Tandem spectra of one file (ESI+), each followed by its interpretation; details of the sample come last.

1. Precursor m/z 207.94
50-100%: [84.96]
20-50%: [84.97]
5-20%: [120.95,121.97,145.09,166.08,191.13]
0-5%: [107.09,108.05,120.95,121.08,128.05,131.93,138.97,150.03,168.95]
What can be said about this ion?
Reads as inorganic or metal-containing ion. (p = 0.65). RT = 2.1 min

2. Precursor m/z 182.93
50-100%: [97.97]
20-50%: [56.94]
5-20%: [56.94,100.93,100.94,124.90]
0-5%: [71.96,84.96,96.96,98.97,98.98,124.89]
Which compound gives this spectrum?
Reads as inorganic or metal-containing ion. (p = 0.80). RT = 1.5 min

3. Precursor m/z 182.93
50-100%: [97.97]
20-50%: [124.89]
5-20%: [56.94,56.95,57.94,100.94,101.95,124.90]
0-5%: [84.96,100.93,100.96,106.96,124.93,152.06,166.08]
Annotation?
Reads as inorganic or metal-containing ion. (p = 0.80). RT = 1.7 min

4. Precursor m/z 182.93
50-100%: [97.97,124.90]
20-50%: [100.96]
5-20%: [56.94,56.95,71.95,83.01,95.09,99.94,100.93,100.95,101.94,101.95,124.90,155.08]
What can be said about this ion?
Reads as inorganic or metal-containing ion. (p = 0.80). RT = 0.4 min

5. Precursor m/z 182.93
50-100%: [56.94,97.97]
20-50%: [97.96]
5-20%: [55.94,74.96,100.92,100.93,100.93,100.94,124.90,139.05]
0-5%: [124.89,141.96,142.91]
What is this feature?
Reads as inorganic or metal-containing ion. (p = 0.80). RT = 0.1 min

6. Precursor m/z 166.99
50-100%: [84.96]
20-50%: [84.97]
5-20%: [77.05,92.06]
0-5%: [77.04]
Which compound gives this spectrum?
Reads as inorganic or metal-containing ion. (p = 0.80). RT = 1.2 min

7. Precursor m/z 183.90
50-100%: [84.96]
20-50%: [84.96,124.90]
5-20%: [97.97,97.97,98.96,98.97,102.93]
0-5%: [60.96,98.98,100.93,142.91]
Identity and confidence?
Reads as inorganic or metal-containing ion. This scan alone may not settle the call. (p = 0.75). RT = 2.0 min

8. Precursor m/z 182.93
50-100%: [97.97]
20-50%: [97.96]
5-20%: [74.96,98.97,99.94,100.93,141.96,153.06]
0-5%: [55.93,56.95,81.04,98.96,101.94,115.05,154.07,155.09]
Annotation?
Reads as inorganic or metal-containing ion. (p = 0.80). RT = 0.6 min

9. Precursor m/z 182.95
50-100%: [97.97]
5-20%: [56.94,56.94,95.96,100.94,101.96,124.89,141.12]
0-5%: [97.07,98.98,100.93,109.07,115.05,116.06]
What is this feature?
Reads as inorganic or metal-containing ion. (p = 0.65). RT = 4.5 min

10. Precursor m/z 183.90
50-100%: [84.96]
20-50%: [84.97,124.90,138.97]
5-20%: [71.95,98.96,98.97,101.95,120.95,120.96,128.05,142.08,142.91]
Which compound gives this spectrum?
Reads as inorganic or metal-containing ion. (p = 0.80). RT = 1.5 min

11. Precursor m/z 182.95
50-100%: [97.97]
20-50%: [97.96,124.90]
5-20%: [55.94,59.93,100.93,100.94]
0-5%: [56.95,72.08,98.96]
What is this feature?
Reads as inorganic or metal-containing ion. (p = 0.80). RT = 2.3 min

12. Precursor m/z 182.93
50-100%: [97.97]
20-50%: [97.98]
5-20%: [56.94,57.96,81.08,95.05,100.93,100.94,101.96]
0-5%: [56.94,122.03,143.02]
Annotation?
Reads as inorganic or metal-containing ion. (p = 0.80). RT = 1.2 min

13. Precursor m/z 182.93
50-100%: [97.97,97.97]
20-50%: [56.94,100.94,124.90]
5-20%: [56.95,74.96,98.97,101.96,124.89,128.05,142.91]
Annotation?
Reads as inorganic or metal-containing ion. (p = 0.80). RT = 1.2 min

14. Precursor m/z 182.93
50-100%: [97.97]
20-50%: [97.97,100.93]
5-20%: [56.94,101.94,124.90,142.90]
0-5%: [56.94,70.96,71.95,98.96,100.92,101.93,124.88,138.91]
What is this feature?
Reads as inorganic or metal-containing ion. (p = 0.80). RT = 0.1 min

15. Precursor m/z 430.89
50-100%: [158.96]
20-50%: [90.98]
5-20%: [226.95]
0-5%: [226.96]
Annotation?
Probably not a sample metabolite as such: salt cluster ion, C3H6O11S2F3Na4+. (p = 0.92). RT = 0.4 min

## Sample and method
Source given for the study: cover crops
Preparation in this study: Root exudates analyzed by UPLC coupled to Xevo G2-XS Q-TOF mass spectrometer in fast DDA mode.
This injection: material: root exudate
Dataset: CoverCrop RootExudates LCMS/MS DDA
Tags: cover crops
